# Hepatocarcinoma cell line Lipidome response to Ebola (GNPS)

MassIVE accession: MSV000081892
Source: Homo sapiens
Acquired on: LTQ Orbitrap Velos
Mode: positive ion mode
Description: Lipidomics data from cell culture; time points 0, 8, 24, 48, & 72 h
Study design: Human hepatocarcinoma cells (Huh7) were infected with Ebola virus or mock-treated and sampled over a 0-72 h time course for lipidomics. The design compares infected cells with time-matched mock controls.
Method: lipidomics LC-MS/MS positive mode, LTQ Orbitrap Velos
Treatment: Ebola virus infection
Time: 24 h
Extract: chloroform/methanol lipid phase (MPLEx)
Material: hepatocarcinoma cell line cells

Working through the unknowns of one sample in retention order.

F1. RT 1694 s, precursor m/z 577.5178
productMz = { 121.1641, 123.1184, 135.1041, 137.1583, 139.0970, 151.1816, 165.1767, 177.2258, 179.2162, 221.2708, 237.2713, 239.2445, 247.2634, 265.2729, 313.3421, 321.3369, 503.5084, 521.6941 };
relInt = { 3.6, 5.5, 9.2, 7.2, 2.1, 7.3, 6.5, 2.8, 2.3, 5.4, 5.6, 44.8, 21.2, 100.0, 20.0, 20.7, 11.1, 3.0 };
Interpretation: Ion formula C37H69O4+; adduct and structure open. This scan alone may not settle the call.

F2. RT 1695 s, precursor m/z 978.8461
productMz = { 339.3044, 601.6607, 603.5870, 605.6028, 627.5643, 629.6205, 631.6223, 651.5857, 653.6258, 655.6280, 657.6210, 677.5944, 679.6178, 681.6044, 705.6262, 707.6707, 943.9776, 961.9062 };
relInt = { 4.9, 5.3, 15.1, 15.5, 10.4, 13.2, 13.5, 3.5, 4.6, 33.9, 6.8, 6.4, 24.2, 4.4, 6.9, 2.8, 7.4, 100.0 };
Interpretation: Ion formula probably C63H112NO6+.

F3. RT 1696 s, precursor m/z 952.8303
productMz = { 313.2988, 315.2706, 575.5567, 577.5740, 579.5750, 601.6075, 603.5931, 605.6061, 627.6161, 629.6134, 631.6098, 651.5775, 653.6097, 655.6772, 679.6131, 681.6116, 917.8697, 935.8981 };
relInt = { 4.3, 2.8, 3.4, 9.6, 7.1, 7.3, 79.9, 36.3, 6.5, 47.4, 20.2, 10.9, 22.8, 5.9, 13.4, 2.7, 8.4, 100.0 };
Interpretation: Ion formula probably C61H110NO6+. Likely class: Glycerolipids.
Peak assignments: 655.6772 C46H87O+; 653.6097 C41H81O5+; 629.6134 C42H79NO2+•

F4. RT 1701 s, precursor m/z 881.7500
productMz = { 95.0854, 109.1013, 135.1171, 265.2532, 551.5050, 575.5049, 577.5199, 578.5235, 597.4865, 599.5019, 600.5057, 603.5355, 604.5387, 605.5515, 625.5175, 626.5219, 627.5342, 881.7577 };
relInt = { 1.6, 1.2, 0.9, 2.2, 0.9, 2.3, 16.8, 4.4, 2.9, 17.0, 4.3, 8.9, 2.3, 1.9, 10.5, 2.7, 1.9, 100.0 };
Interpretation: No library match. No formula scored well. Fragments with one fitting formula: 135.1171 C10H15+, 109.1013 C8H13+, 95.0854 C7H11+.

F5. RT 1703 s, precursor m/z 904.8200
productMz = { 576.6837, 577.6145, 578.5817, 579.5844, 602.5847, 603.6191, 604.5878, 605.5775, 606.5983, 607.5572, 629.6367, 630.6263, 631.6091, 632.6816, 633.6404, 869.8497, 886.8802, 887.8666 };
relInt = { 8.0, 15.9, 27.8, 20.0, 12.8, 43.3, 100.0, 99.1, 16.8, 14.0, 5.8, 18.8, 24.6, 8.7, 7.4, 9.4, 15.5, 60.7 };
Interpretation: Ion formula probably C57H108NO6+. The selected precursor is its M+2 isotope peak.

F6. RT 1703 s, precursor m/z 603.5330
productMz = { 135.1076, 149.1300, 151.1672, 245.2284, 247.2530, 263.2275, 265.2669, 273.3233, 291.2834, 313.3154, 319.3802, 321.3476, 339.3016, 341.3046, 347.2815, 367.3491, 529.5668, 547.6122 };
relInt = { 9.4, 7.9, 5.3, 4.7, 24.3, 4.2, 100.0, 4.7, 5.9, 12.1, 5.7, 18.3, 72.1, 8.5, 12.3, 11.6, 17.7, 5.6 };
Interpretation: Ion formula probably C39H71O4+. This scan alone may not settle the call.

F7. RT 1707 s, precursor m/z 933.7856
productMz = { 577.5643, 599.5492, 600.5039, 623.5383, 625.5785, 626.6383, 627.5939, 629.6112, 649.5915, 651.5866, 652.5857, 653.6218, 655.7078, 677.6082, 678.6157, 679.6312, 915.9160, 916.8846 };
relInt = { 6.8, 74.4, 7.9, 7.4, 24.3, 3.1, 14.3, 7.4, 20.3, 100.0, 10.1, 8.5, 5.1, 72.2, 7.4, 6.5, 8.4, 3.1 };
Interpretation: Ion formula probably C59H106NaO6+. This scan alone may not settle the call.

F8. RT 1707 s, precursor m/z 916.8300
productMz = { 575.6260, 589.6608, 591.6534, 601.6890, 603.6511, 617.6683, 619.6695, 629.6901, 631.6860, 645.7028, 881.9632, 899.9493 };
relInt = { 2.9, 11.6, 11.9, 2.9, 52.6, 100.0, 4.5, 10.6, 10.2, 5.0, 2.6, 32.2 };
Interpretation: Ion formula probably C58H110NO6+.
